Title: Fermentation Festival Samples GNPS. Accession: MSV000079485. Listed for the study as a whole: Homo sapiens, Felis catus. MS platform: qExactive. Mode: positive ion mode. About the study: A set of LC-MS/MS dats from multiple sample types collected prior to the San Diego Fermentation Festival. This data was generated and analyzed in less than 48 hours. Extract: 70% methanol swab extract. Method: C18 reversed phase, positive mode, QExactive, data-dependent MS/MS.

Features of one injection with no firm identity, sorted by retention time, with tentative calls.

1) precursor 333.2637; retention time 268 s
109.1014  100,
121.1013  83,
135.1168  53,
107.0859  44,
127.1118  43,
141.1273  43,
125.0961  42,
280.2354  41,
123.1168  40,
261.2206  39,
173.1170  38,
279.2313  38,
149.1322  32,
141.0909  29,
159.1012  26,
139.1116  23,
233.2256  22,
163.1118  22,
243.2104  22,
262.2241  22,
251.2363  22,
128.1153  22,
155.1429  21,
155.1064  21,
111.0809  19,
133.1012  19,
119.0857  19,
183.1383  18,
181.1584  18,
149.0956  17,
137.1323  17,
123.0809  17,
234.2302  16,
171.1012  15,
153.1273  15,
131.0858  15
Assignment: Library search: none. No confident formula. Fragments with one fitting formula: 133.1012 C10H13+, 131.0858 C10H11+, 127.1118 C8H15O+, 125.0961 C8H13O+, 123.1168 C9H15+, 123.0809 C8H11O+, 121.1013 C9H13+, 119.0857 C9H11+, 111.0809 C7H11O+, 109.1014 C8H13+, 107.0859 C8H11+.

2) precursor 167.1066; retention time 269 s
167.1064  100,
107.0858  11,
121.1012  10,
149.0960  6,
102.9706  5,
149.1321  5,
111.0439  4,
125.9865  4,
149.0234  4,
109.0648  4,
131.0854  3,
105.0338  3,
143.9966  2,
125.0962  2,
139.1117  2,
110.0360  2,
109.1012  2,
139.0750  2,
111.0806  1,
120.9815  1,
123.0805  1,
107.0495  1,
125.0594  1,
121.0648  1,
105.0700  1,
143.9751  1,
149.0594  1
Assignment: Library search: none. No confident formula. Fragments with one fitting formula: 139.1117 C9H15O+, 125.0962 C8H13O+, 123.0805 C8H11O+, 121.1012 C9H13+, 121.0648 C8H9O+, 111.0806 C7H11O+, 109.1012 C8H13+, 109.0648 C7H9O+, 107.0858 C8H11+, 107.0495 C7H7O+, 105.0700 C8H9+.

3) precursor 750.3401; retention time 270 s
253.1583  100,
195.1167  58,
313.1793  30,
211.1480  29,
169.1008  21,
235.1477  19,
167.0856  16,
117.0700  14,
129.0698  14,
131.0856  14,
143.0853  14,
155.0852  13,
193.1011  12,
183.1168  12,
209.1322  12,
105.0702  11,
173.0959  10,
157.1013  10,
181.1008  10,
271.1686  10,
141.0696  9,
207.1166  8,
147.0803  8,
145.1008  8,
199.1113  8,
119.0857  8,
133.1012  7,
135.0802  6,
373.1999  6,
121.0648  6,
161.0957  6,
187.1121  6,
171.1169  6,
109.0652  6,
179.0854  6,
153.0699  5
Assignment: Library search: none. No confident formula. Fragments with one fitting formula: 171.1169 C13H15+, 169.1008 C13H13+, 157.1013 C12H13+, 155.0852 C12H11+, 145.1008 C11H13+, 143.0853 C11H11+, 141.0696 C11H9+, 133.1012 C10H13+, 131.0856 C10H11+, 129.0698 C10H9+, 121.0648 C8H9O+, 119.0857 C9H11+, 117.0700 C9H9+, 109.0652 C7H9O+, 105.0702 C8H9+.

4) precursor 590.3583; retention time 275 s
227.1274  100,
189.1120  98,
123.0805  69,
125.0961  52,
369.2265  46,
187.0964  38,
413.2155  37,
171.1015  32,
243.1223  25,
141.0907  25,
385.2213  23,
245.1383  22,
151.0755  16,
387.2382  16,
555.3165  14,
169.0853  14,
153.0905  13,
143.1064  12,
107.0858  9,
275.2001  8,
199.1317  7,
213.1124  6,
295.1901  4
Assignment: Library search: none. No confident formula. Fragments with one fitting formula: 125.0961 C8H13O+, 123.0805 C8H11O+, 107.0858 C8H11+.

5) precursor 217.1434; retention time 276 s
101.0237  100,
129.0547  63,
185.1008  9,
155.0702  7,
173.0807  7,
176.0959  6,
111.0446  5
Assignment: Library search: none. No confident formula. Fragments with one fitting formula: 129.0547 C6H9O3+, 101.0237 C4H5O3+.

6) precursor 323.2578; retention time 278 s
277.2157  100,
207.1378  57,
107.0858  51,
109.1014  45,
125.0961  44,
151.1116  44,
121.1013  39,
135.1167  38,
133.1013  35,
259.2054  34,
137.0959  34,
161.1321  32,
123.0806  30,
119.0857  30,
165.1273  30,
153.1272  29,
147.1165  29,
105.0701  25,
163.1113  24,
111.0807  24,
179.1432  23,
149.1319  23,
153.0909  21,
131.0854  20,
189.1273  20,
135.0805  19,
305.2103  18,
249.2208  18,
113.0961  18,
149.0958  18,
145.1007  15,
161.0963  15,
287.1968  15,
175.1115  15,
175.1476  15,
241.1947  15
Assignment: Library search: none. No confident formula. Fragments with one fitting formula: 161.1321 C12H17+, 149.1319 C11H17+, 147.1165 C11H15+, 135.1167 C10H15+, 135.0805 C9H11O+, 133.1013 C10H13+, 125.0961 C8H13O+, 123.0806 C8H11O+, 121.1013 C9H13+, 119.0857 C9H11+, 113.0961 C7H13O+, 111.0807 C7H11O+, 109.1014 C8H13+, 107.0858 C8H11+, 105.0701 C8H9+.

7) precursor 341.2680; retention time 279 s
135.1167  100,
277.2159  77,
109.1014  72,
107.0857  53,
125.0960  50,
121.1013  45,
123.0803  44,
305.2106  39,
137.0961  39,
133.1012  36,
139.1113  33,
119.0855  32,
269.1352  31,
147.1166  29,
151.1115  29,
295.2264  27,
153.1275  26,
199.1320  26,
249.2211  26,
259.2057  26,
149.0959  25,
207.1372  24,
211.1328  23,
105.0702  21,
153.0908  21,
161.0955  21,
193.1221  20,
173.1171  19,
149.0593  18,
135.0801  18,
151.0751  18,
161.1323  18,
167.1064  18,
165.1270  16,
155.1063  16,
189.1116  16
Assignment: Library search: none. No confident formula. Fragments with one fitting formula: 153.1275 C10H17O+, 137.0961 C9H13O+, 135.1167 C10H15+, 133.1012 C10H13+, 121.1013 C9H13+, 119.0855 C9H11+, 109.1014 C8H13+, 107.0857 C8H11+, 105.0702 C8H9+.

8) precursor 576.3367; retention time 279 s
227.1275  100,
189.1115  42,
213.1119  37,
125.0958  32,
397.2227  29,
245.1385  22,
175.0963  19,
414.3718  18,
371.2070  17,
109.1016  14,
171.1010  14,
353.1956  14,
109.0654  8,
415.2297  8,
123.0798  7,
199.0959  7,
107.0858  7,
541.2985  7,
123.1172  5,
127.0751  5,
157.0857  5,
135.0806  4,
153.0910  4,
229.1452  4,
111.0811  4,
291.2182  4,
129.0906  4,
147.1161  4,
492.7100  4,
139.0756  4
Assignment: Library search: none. No confident formula. Fragments with one fitting formula: 123.1172 C9H15+, 109.1016 C8H13+, 109.0654 C7H9O+, 107.0858 C8H11+.

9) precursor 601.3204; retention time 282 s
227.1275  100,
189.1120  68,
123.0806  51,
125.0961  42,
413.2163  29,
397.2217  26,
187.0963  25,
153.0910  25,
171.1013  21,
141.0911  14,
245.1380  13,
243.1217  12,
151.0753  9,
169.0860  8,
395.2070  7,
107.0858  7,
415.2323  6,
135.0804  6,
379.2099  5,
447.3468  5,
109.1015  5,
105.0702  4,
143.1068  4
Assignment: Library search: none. No confident formula. Fragments with one fitting formula: 141.0911 C8H13O2+, 135.0804 C9H11O+, 125.0961 C8H13O+, 123.0806 C8H11O+, 107.0858 C8H11+.

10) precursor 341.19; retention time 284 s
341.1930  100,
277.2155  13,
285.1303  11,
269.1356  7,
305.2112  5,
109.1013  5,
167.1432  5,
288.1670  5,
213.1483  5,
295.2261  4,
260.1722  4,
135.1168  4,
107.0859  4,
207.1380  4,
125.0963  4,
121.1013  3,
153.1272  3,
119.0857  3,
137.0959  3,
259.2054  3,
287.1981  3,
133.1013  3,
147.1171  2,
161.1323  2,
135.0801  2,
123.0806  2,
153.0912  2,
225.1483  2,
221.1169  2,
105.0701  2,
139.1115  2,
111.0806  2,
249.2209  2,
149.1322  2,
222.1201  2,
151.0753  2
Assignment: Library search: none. No confident formula. Fragments with one fitting formula: 167.1432 C11H19O+, 161.1323 C12H17+, 149.1322 C11H17+, 147.1171 C11H15+, 135.1168 C10H15+, 133.1013 C10H13+, 125.0963 C8H13O+, 123.0806 C8H11O+, 121.1013 C9H13+, 119.0857 C9H11+, 111.0806 C7H11O+, 109.1013 C8H13+, 107.0859 C8H11+, 105.0701 C8H9+.

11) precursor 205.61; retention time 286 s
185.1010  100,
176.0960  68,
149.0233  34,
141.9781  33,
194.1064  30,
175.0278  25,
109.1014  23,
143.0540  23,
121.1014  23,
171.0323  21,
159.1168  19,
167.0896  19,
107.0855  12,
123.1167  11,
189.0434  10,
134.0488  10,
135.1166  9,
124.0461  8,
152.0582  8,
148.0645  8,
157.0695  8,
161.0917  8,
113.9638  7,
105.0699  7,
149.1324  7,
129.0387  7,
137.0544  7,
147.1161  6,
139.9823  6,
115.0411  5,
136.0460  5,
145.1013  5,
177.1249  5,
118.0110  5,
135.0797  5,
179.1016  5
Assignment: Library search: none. No confident formula.

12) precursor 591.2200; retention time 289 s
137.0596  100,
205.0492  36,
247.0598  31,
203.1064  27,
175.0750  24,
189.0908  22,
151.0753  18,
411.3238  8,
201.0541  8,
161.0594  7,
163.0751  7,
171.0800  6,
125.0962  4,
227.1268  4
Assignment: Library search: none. No confident formula.

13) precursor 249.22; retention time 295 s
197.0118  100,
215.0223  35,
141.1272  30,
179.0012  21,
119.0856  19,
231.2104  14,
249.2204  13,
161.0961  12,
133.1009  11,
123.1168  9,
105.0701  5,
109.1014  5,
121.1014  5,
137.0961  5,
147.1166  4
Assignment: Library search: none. No confident formula. Fragments with one fitting formula: 133.1009 C10H13+, 123.1168 C9H15+, 119.0856 C9H11+, 105.0701 C8H9+.

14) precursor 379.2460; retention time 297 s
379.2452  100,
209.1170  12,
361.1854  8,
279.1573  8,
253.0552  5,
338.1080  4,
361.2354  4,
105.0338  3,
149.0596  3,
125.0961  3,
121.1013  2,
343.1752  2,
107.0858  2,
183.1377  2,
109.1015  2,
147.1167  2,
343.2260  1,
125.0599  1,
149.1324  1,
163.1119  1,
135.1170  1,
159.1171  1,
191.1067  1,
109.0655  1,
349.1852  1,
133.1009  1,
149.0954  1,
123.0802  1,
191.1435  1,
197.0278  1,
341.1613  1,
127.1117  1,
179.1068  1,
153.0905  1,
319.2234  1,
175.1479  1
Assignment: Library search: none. No confident formula. Fragments with one fitting formula: 163.1119 C11H15O+, 159.1171 C12H15+, 149.1324 C11H17+, 147.1167 C11H15+, 135.1170 C10H15+, 133.1009 C10H13+, 127.1117 C8H15O+, 125.0599 C7H9O2+, 121.1013 C9H13+, 109.1015 C8H13+, 109.0655 C7H9O+, 107.0858 C8H11+.

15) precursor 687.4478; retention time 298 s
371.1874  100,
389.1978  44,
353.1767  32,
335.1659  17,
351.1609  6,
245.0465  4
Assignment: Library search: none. No confident formula.

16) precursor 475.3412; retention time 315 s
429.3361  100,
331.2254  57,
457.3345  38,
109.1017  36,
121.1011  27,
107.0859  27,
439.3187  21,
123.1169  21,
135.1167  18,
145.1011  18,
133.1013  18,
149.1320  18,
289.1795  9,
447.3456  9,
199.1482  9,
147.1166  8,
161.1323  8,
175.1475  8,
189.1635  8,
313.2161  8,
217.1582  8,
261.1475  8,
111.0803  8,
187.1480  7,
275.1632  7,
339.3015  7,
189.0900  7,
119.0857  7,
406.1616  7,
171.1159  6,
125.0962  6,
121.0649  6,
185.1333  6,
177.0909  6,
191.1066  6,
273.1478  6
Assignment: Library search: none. No confident formula. Fragments with one fitting formula: 171.1159 C13H15+, 161.1323 C12H17+, 149.1320 C11H17+, 147.1166 C11H15+, 145.1011 C11H13+, 135.1167 C10H15+, 133.1013 C10H13+, 125.0962 C8H13O+, 123.1169 C9H15+, 121.1011 C9H13+, 121.0649 C8H9O+, 119.0857 C9H11+, 109.1017 C8H13+, 107.0859 C8H11+.
